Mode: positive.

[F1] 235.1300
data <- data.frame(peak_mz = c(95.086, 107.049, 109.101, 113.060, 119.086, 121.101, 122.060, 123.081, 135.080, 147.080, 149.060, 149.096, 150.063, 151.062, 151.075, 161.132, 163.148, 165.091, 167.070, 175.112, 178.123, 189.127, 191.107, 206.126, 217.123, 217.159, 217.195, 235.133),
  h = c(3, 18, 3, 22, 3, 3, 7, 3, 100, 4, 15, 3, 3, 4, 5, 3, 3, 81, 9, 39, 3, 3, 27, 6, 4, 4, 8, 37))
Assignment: Ion C14H19O3+, likely [M+H]+ of C14H18O3; structure open. Retention time: 692 s.
Peak assignments: m/z 235.133 C14H19O3+ precursor; m/z 217.123 C14H17O2+; m/z 191.107 C12H15O2+; m/z 175.112 C12H15O+; m/z 167.070 C9H11O3+; m/z 165.091 C10H13O2+; m/z 151.075 C9H11O2+; m/z 149.060 C9H9O2+; m/z 147.080 C10H11O+; m/z 135.080 C9H11O+; m/z 113.060 C6H9O2+; m/z 107.049 C7H7O+

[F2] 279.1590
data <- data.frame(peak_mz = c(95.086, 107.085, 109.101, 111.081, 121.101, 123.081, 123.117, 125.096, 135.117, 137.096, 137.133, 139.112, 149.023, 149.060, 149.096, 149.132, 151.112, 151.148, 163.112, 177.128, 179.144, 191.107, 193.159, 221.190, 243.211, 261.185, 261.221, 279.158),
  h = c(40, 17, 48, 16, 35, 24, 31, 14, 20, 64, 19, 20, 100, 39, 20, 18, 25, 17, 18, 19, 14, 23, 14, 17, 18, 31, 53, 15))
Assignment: Ion C16H23O4+, likely [M+H]+ of C16H22O4; structure open. Class: Benzene and substituted derivatives. Retention time: 718 s.
Chance of each structure for C16H22O4 [M+H]+: 17% Dibutyl phthalate, CCCCOC(=O)c1ccccc1C(=O)OCCCC; 7% Diisobutyl phthalate, CC(C)COC(=O)c1ccccc1C(=O)OCC(C)C; 4% MEHP, CCCCC(CC)COC(=O)c1ccccc1C(=O)O; 4% Octyl hydrogen phthalate, CCCCCCCCOC(=O)c1ccccc1C(=O)O; 68% not listed
Peak assignments: m/z 279.158 C16H23O4+ precursor; m/z 193.159 C13H21O+; m/z 191.107 C12H15O2+; m/z 179.144 C12H19O+; m/z 177.128 C12H17O+; m/z 163.112 C11H15O+; m/z 151.148 C11H19+; m/z 151.112 C10H15O+; m/z 149.132 C11H17+; m/z 149.096 C10H13O+; m/z 149.060 C9H9O2+; m/z 149.023 C8H5O3+; m/z 139.112 C9H15O+; m/z 137.133 C10H17+; m/z 137.096 C9H13O+; m/z 135.117 C10H15+; m/z 125.096 C8H13O+; m/z 123.117 C9H15+; m/z 123.081 C8H11O+; m/z 121.101 C9H13+; m/z 111.081 C7H11O+; m/z 109.101 C8H13+; m/z 107.085 C8H11+; m/z 95.086 C7H11+

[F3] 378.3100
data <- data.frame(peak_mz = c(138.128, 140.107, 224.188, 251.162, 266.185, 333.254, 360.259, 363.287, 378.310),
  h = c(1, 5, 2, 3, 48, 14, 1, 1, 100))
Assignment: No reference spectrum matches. No formula scored well. Mass differences fit C2H7N to 333.254. Small ions: 140.107 C8H14NO+. Retention time: 705 s.

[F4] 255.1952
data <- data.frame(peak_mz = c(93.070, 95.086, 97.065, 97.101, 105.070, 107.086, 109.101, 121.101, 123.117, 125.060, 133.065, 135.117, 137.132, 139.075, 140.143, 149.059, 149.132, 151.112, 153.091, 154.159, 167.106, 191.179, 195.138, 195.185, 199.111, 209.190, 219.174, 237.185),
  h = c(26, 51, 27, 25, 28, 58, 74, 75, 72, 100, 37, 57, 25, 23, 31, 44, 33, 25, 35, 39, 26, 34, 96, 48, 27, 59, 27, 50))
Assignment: Ion C15H27O3+, likely [M+H]+ of C15H26O3; structure open. Retention time: 715 s.
Peak assignments: m/z 237.185 C15H25O2+; m/z 219.174 C15H23O+; m/z 209.190 C14H25O+; m/z 195.138 C12H19O2+; m/z 191.179 C14H23+; m/z 167.106 C10H15O2+; m/z 153.091 C9H13O2+; m/z 151.112 C10H15O+; m/z 149.132 C11H17+; m/z 139.075 C8H11O2+; m/z 137.132 C10H17+; m/z 135.117 C10H15+; m/z 133.065 C9H9O+; m/z 125.060 C7H9O2+; m/z 123.117 C9H15+; m/z 121.101 C9H13+; m/z 109.101 C8H13+; m/z 107.086 C8H11+; m/z 105.070 C8H9+; m/z 97.101 C7H13+; m/z 97.065 C6H9O+; m/z 95.086 C7H11+; m/z 93.070 C7H9+

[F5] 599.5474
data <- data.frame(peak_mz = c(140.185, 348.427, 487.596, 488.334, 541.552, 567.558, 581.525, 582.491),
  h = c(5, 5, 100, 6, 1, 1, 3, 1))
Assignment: Ion formula C35H67N8+; adduct and structure open. This scan alone may not settle the call. Some main peaks are unassigned, so the spectrum may be mixed. Retention time: 702 s.

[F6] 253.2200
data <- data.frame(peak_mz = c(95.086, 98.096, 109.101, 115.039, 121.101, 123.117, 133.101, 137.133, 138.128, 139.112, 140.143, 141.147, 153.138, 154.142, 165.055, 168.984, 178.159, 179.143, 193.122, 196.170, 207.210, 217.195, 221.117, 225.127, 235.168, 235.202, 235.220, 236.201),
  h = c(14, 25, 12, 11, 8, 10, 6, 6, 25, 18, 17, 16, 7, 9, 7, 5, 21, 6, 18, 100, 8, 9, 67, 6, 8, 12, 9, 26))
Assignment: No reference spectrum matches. No formula scored well. Retention time: 716 s.

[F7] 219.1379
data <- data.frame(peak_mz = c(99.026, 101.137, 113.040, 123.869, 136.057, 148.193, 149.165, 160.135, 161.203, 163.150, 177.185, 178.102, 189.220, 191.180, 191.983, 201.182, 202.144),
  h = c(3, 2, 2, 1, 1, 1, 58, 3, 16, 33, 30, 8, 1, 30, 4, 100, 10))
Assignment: Ion formula C14H19O2+; adduct and structure open. This scan alone may not settle the call. Some main peaks are unassigned, so the spectrum may be mixed. Retention time: 701 s.

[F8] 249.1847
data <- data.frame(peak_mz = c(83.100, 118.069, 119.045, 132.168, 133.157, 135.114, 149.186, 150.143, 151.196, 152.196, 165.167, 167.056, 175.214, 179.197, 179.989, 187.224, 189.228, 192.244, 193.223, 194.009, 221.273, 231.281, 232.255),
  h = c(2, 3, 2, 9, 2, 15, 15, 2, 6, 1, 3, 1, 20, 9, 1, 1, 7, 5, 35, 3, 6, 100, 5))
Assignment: Ion formula C16H25O2+; adduct and structure open. This scan alone may not settle the call. Some main peaks are unassigned, so the spectrum may be mixed. Retention time: 711 s.

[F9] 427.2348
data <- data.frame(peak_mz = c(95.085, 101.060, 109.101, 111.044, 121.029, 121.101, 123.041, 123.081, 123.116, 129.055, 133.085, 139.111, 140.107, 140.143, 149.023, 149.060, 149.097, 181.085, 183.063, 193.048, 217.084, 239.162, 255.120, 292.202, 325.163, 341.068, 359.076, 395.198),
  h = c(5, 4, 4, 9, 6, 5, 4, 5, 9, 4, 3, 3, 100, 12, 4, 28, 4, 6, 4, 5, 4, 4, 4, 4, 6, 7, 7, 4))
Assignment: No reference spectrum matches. No formula scored well. Small ions: 140.143 C9H18N+, 123.116 C9H15+, 121.101 C9H13+, 111.044 C6H7O2+. Retention time: 697 s.

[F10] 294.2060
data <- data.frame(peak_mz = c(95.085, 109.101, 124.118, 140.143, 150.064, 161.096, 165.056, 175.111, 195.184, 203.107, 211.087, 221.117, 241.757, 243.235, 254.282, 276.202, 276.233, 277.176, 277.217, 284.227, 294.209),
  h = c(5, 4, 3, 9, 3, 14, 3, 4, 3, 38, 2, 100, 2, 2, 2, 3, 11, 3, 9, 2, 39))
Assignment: Ion C17H28NO3+, likely [M+NH4]+ of C17H24O3; structure open. Class: Benzene and substituted derivatives. Retention time: 724 s.
Peak assignments: m/z 294.209 C17H28NO3+ precursor; m/z 221.117 C13H17O3+; m/z 161.096 C11H13O+; m/z 109.101 C8H13+; m/z 95.085 C7H11+

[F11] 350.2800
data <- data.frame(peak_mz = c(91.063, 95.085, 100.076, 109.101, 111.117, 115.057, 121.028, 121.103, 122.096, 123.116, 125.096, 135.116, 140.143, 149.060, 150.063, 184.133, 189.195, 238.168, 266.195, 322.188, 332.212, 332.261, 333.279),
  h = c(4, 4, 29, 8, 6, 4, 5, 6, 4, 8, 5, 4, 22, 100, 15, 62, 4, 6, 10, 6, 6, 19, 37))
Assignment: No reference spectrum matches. No formula scored well. Small ions: 140.143 C9H18N+, 123.116 C9H15+, 111.117 C8H15+, 109.101 C8H13+, 100.076 C5H10NO+. Retention time: 720 s.

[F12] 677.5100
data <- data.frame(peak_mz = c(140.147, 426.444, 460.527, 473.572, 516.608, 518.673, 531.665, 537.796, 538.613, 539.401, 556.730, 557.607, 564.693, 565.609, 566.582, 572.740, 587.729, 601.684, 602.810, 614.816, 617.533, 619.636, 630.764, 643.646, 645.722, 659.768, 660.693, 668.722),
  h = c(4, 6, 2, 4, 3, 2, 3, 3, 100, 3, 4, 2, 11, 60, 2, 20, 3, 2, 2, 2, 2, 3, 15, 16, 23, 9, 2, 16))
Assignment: Best ion formula, uncertain: C37H74O8P+. This scan alone may not settle the call. Some main peaks are unassigned, so the spectrum may be mixed. Retention time: 721 s.

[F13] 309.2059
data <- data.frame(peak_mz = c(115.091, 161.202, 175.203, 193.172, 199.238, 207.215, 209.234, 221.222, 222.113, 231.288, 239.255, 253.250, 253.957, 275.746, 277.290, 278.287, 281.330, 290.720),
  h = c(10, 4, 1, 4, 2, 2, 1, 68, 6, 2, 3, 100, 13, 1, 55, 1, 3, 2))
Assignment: Ion formula C18H29O4+; adduct and structure open. This scan alone may not settle the call. Some main peaks are unassigned, so the spectrum may be mixed. Retention time: 724 s.

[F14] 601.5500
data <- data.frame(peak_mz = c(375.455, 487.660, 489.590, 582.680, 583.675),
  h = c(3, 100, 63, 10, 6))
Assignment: Likely inorganic or metal-containing ion. Retention time: 716 s.

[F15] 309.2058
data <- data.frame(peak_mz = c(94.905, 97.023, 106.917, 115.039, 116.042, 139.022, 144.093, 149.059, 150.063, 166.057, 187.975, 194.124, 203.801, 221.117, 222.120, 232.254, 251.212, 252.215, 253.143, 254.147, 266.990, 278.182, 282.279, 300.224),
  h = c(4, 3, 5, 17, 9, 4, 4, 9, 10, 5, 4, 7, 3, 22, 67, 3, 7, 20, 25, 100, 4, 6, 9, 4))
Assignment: Ion formula C18H29O4+; adduct and structure open. This scan alone may not settle the call. Some main peaks are unassigned, so the spectrum may be mixed. Retention time: 709 s.

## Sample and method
Sample origin: Homo sapiens
MS platform: LTQ Orbitrap Velos
Method: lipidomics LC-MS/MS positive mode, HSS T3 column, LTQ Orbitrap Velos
Material: primary human airway epithelial cells
Time: 12 h
Treatment: icMERS-CoV infection
Title: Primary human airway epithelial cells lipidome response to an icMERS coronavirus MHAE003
